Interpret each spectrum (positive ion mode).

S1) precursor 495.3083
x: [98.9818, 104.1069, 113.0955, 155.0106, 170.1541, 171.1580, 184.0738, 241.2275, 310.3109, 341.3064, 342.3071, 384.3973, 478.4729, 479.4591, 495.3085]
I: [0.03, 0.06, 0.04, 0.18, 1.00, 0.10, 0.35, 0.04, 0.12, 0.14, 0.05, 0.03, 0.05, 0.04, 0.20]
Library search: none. No confident formula. By mass alone: 170.1541 C10H20NO+, 104.1069 C5H14NO+. Retention time: 453 s.

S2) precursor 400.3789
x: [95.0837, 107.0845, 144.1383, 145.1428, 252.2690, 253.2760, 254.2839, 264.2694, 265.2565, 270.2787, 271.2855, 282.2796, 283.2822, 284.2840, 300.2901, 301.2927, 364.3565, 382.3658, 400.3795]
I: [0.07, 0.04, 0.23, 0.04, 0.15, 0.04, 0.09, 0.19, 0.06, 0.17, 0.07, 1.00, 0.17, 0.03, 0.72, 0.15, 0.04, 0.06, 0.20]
Fragment formulas: 300.2901 C18H38NO2+, 282.2796 C18H36NO+, 270.2787 C17H36NO+, 254.2839 C17H36N+, 252.2690 C17H34N+, 144.1383 C8H18NO+. Ion C24H50NO3+, likely [M+H]+ of C24H49NO3; structure open. Confidence 0.78. Retention time: 453 s.

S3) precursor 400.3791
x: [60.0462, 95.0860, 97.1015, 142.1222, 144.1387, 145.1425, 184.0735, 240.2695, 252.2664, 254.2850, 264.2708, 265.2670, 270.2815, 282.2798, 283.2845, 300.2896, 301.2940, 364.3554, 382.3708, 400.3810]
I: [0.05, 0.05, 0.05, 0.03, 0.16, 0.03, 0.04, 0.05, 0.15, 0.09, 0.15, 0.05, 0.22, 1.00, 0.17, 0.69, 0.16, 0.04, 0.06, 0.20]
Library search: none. Ranked ion formulas (unconfirmed): C24H50NO3+ (score 0.94, explains 49%). If right, neutral C24H49NO3, [M+H]+. If C24H50NO3+: peaks explained: 300.2896 C18H38NO2+, 282.2798 C18H36NO+, 254.2850 C17H36N+, 144.1387 C8H18NO+. Retention time: 454 s.

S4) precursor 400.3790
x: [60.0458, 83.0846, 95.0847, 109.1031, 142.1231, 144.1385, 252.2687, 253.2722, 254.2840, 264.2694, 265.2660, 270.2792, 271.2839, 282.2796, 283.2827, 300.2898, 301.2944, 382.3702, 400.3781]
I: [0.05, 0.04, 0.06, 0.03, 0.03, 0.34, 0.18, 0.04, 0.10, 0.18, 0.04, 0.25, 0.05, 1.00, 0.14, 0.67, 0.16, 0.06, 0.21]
Ion C24H50NO3+, likely [M+H]+ of C24H49NO3; structure open. Confidence 0.79. Retention time: 459 s.

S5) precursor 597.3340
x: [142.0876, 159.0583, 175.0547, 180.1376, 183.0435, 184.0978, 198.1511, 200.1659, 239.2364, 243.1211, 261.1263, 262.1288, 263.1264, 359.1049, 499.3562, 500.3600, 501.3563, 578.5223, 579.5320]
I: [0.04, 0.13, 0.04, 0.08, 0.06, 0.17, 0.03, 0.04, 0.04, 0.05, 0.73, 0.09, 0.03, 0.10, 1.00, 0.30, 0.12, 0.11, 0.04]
Fragment formulas: 499.3562 C27H51N2O4S+, 261.1263 C11H21N2O3S+. [M+H]+ of C27H53N2O8PS; a weak lead is hexadecanoyl-4'-phosphopantetheine, CCCCCCCCCCCCCCCC(=O)SCCNC(=O)CCNC(=O)C(O)C(C)(C)COP(=O)(O)O or something close to it. Confidence 0.63. Retention time: 463 s.
Structure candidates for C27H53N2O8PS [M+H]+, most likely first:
  hexadecanoyl-4'-phosphopantetheine, CCCCCCCCCCCCCCCC(=O)SCCNC(=O)CCNC(=O)C(O)C(C)(C)COP(=O)(O)O: 0.63
  not listed: 0.37

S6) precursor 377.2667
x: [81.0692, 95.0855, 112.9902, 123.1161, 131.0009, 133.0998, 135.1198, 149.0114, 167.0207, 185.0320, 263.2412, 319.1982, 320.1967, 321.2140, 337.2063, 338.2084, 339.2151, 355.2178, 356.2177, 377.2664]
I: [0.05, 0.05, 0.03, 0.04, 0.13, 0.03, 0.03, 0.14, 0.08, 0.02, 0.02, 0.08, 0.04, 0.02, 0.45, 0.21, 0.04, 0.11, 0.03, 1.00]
Ion formula C21H38NaO4+; adduct and structure open. This ion alone may not settle the call. Much of the strong signal is not assigned to this ion. Retention time: 464 s.

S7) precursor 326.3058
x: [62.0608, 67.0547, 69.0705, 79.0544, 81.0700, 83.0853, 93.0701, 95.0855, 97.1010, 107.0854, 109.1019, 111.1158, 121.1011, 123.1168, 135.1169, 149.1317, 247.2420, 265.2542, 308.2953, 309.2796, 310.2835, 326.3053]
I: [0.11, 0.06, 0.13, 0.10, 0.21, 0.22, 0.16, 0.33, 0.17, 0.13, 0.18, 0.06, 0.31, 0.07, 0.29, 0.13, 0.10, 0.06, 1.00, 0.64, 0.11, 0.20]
Tentatively the lipid NAE 18:1 (C20H39NO2, [M+H]+). Confidence 0.52. Retention time: 465 s.

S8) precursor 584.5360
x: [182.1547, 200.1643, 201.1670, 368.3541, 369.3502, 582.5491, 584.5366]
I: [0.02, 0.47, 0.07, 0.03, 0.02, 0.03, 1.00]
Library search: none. Ranked ion formulas (unconfirmed): C34H70N3O4+ (score 0.59, explains 48%). Retention time: 480 s.

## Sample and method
Source given for the study: food metagenome
Instrument: maXis
Preparation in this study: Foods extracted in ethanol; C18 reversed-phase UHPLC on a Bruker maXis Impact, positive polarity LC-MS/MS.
Sample: method: C18 RP-UHPLC, positive mode, maXis Impact; extract: ethanol; material: food; dose: 1x dilution
Dataset: FOOD Project - Plate 1
MassIVE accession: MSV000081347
